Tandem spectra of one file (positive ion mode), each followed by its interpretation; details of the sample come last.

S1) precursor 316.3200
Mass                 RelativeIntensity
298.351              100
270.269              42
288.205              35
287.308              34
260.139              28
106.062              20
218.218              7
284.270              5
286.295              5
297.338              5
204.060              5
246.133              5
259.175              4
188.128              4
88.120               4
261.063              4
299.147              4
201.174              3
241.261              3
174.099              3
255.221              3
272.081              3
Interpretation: Tentative composition C19H42NO2+. Much of the strong signal is not assigned to this ion. Retention time: 28.2 min.

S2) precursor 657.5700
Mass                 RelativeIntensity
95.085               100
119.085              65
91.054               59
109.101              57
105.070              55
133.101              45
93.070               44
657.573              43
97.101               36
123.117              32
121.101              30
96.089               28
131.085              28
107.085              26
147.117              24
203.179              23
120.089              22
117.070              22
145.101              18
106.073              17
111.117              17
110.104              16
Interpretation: Small ions: 147.117 C11H15+, 145.101 C11H13+, 133.101 C10H13+, 131.085 C10H11+, 123.117 C9H15+, 121.101 C9H13+, 119.085 C9H11+, 117.070 C9H9+, 111.117 C8H15+, 109.101 C8H13+, 107.085 C8H11+, 105.070 C8H9+, 97.101 C7H13+, 95.085 C7H11+, 93.070 C7H9+, 91.054 C7H7+. Possible markers: 91.054 (benzyl or tropylium). Tentative formulas, best first: C45H73N2O+ 0.10. Retention time: 28.2 min.

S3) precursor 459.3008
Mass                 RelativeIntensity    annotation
347.176              100                  C20H28O3P+
291.114              52                   C16H20O3P+
403.204              34
459.302              33                   precursor
361.156              9
235.052              8                    C12H12O3P+
417.218              3
291.078              2
171.138              1
339.290              1
298.308              1
Interpretation: C28H44O3P+; most likely C28H43O3P as [M+H]+. No structure assigned. Class: Benzene and substituted derivatives. Confidence 0.80. Retention time: 28.2 min.
Chance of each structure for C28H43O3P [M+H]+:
bis(2,4-ditert-butylphenyl) hydrogen phosphite, CC(C)(C)c1ccc(OP(O)Oc2ccc(C(C)(C)C)cc2C(C)(C)C)c(C(C)(C)C)c1: 0.24
CC(C)(C)CC(C)(C)c1ccc(OP(O)Oc2ccc(C(C)(C)CC(C)(C)C)cc2)cc1: 0.05
bis(3,4-ditert-butylphenyl) hydrogen phosphite, CC(C)(C)c1ccc(OP(O)Oc2ccc(C(C)(C)C)c(C(C)(C)C)c2)cc1C(C)(C)C: 0.05
bis(4-tert-butylphenyl) 2-ethylhexyl phosphite, CCCCC(CC)COP(Oc1ccc(C(C)(C)C)cc1)Oc1ccc(C(C)(C)C)cc1: 0.04
bis(2,6-ditert-butylphenyl) hydrogen phosphite, CC(C)(C)c1cccc(C(C)(C)C)c1OP(O)Oc1c(C(C)(C)C)cccc1C(C)(C)C: 0.04
not listed: 0.58

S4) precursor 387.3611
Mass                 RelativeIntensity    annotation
387.362              100                  precursor
115.075              33
349.215              32
331.146              29
298.310              25
95.085               15                   C7H11+
109.101              14                   C8H13+
287.273              14                   C21H35+
121.065              9                    C8H9O+
135.117              9                    C10H15+
121.101              9                    C9H13+
219.211              8                    C16H27+
107.085              8                    C8H11+
149.132              8                    C11H17+
369.350              8                    C27H45+ (H2O lost)
161.132              7                    C12H17+
147.117              7                    C11H15+
275.237              7                    C19H31O+
123.117              7                    C9H15+
233.226              7                    C17H29+
175.148              7                    C13H19+
273.257              6                    C20H33+
Interpretation: C27H47O+; most likely C27H46O as [M+H]+. No structure assigned. Class: Steroids and steroid derivatives. Confidence 0.76. Retention time: 28.3 min.
Chance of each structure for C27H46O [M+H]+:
Cholesterol, CC(C)CCCC(C)C1CCC2C3CC=C4CC(O)CCC4(C)C3CCC12C: 0.08
CC(C)CCCC(C)C1CCC2(C)C3=CCC4CC(O)CCC4(C)C3CCC12: 0.04
not listed: 0.88

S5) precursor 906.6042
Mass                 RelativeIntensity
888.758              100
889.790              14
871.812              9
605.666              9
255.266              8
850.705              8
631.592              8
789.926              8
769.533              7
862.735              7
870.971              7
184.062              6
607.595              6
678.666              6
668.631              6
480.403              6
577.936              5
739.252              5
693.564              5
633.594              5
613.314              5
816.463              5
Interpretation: Tentative composition C47H89NO13P+. Much of the strong signal is not assigned to this ion. Retention time: 28.3 min.

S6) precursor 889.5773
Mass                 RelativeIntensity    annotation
629.570              100                  C38H77O6+
282.961              32
607.639              18                   C41H83O2+
871.640              16
628.537              12
283.927              10
284.995              7
605.459              6
606.500              6
627.511              5
647.572              5                    C38H80O5P+
341.334              4
583.451              3
853.617              3
603.680              2
781.329              2
872.655              2
565.364              2
843.644              2
505.277              2
879.496              2
777.568              1
Interpretation: Tentatively the lipid PI 38:3 (C47H85O13P, [M+H]+). This scan alone may not settle the call. Confidence 0.69. Retention time: 28.3 min.

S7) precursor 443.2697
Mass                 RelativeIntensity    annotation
443.271              100                  precursor
387.208              76                   C23H32O3P+ (C4H8 lost)
331.146              18                   C19H24O3P+
107.049              1
Interpretation: Tentative composition C27H40O3P+. Class: Benzene and substituted derivatives. Confidence 0.55. Retention time: 28.4 min.

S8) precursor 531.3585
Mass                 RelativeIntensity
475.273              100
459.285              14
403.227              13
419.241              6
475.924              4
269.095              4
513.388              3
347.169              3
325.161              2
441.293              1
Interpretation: Tentative composition C32H52O4P+. This scan alone may not settle the call. Much of the strong signal is not assigned to this ion. Retention time: 28.4 min.

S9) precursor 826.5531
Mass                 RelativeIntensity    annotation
184.073              100                  C5H15NO4P+
341.304              37                   C21H41O3+
627.534              20                   C41H71O4+
102.055              9                    C4H8NO2+
95.085               6                    C7H11+
203.179              6                    C15H23+
119.085              4                    C9H11+
133.101              3
91.054               3
109.101              3
105.070              3
97.101               3
171.117              3
269.226              2
132.138              2
185.077              2
93.070               2
395.314              2
131.085              2
121.100              2
123.117              2
388.281              2
Interpretation: C45H81NO10P+; most likely C45H80NO10P as [M+H]+. No structure assigned. This scan alone may not settle the call. Confidence 0.78. Retention time: 28.5 min.
Chance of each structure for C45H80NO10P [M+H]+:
CCCCCC=CCC=CCC=CCC=CCCCC(=O)OC(COC(=O)CCCCCCCCCCCCCCCCC)COP(=O)(O)OCCNCC(=O)O: 0.18
not listed: 0.82

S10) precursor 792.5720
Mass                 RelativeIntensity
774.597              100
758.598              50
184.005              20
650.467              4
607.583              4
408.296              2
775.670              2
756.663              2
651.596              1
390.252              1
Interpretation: Tentative composition C42H83NO10P+. This scan alone may not settle the call. Much of the strong signal is not assigned to this ion. Retention time: 28.7 min.

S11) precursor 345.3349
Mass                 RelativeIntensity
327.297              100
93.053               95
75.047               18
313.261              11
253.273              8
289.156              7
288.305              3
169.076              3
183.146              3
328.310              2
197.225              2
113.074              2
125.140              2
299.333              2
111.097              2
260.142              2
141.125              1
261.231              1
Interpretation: Tentative composition C21H45O3+. This scan alone may not settle the call. Much of the strong signal is not assigned to this ion. Retention time: 28.7 min.

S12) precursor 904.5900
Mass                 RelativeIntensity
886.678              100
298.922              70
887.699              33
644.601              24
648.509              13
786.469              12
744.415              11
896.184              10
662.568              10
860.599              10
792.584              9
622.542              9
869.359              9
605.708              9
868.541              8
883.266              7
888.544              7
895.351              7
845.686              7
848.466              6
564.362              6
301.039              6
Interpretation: Tentative composition C47H87NO13P+. This scan alone may not settle the call. Much of the strong signal is not assigned to this ion. Retention time: 28.7 min.

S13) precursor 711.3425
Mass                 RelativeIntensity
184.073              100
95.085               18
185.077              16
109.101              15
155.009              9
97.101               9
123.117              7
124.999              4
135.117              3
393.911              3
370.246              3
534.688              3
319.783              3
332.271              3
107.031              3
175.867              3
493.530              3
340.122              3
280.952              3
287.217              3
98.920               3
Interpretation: Small ions: 123.117 C9H15+, 109.101 C8H13+, 97.101 C7H13+, 95.085 C7H11+. Retention time: 28.8 min.

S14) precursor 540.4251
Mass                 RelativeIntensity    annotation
540.425              100                  precursor
270.279              84                   C17H36NO+
297.169              11                   C16H25O5+
197.081              6                    C10H13O4+
169.086              2
288.289              2
115.075              2
241.107              2
358.223              1
522.412              1
Interpretation: Tentative composition C31H58NO6+. This scan alone may not settle the call. Confidence 0.73. Retention time: 28.9 min.

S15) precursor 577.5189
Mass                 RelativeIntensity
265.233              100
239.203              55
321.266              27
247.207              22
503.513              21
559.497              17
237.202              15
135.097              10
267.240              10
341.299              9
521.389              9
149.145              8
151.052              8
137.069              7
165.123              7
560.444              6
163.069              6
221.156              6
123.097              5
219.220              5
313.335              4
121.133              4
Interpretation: The ion is C37H69O4+. This scan alone may not settle the call. Retention time: 28.9 min.

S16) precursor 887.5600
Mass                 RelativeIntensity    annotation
282.984              100                  C7H8O10P+
627.566              86
605.579              49
645.579              9                    C42H77O4+
869.684              6
511.485              5                    C36H63O+
510.557              4
603.428              3
264.957              3
341.300              3
343.236              2
283.969              2
623.429              2
443.293              1
628.658              1
Interpretation: Tentative composition C47H84O13P+. Another ion of the same compound would help confirm this. Confidence 0.57. Retention time: 29.0 min.

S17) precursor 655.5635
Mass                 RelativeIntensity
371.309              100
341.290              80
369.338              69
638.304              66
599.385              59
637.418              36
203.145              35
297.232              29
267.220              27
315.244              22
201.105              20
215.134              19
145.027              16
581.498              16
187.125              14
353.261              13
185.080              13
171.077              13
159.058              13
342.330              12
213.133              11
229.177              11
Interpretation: The ion is C43H75O4+. This scan alone may not settle the call. Much of the strong signal is not assigned to this ion. Retention time: 29.0 min.

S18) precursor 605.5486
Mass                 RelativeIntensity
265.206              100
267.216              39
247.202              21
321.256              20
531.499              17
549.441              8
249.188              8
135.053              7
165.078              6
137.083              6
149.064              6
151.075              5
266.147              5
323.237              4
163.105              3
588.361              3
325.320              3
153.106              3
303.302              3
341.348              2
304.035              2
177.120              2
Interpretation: The ion is C39H73O4+. This scan alone may not settle the call. Retention time: 29.1 min.

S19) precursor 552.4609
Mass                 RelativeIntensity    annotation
552.462              100                  precursor
534.452              14                   C33H60NO4+ (H2O lost)
298.310              13                   C19H40NO+
195.138              5                    C12H19O2+
281.175              2                    C16H25O4+
342.227              1                    C18H32NO5+
104.107              1                    C5H14NO+
Interpretation: Tentative composition C33H62NO5+. This scan alone may not settle the call. Confidence 0.76. Retention time: 29.1 min.

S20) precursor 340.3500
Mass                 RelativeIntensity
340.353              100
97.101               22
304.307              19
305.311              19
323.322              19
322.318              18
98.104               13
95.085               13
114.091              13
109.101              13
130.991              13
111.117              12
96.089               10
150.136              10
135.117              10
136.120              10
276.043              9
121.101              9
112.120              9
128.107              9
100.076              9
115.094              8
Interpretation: Small ions: 135.117 C10H15+, 128.107 C7H14NO+, 121.101 C9H13+, 114.091 C6H12NO+, 111.117 C8H15+, 109.101 C8H13+, 100.076 C5H10NO+, 97.101 C7H13+, 95.085 C7H11+. Retention time: 29.1 min.

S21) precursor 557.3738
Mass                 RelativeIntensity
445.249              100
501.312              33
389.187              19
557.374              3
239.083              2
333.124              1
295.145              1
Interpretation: Mass differences fit C4H8 to 501.312. Tentative formulas, best first: C34H54O4P+ 0.42. Retention time: 29.1 min.

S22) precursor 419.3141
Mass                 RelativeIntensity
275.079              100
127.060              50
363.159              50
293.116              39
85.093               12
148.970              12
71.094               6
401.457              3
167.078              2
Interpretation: The ion is C26H43O4+. This scan alone may not settle the call. Much of the strong signal is not assigned to this ion. Retention time: 29.2 min.

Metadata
Sample origin: Homo sapiens
MS platform: LTQ Orbitrap Velos
Preparation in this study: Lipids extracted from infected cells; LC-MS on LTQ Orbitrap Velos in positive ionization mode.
Sample: strain: 2B4; time: 60 h post-infection; dose: MOI 5; treatment: icSARS-CoV infection; method: lipidomics, positive ionization, LTQ Orbitrap Velos; material: cells
Title: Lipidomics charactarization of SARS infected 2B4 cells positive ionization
Tags: proteomics
Repository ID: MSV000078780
